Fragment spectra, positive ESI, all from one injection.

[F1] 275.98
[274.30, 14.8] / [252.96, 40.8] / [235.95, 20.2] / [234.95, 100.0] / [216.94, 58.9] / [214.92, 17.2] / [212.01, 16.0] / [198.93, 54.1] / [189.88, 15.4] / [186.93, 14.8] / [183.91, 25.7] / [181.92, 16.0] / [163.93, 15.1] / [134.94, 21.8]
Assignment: Likely inorganic or metal-containing ion. Observed at 13.7 min.

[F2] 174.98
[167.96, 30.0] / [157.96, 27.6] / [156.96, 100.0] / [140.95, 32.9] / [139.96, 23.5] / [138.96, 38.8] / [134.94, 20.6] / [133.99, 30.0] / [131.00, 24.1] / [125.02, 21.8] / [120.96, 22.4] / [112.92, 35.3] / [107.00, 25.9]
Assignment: Likely inorganic or metal-containing ion. Observed at 13.8 min.

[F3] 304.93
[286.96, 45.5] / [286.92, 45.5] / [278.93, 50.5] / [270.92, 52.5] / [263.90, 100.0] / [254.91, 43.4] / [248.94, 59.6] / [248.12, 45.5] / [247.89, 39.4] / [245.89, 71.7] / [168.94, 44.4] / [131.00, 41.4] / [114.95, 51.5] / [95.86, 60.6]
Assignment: Likely inorganic or metal-containing ion. Observed at 13.9 min.

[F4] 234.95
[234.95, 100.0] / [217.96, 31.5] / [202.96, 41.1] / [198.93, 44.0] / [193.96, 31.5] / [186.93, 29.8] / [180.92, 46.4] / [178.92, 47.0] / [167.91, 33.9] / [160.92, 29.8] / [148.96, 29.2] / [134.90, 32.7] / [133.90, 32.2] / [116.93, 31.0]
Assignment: Likely inorganic or metal-containing ion. Observed at 13.9 min.

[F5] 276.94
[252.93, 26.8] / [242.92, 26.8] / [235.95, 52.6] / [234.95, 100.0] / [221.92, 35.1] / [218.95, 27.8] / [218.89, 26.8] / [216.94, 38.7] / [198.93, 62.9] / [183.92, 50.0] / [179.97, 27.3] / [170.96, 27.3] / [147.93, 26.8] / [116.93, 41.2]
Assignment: Likely inorganic or metal-containing ion. Observed at 14.0 min.

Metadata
Study organism: Bryozoan and Tunicates
Acquired on: maXis
Preparation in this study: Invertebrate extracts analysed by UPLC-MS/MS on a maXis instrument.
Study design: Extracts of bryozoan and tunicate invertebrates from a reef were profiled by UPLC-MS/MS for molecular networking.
Material: invertebrate extract (bryozoan or tunicate)
Method: UPLC-MS/MS, maXis
Dataset: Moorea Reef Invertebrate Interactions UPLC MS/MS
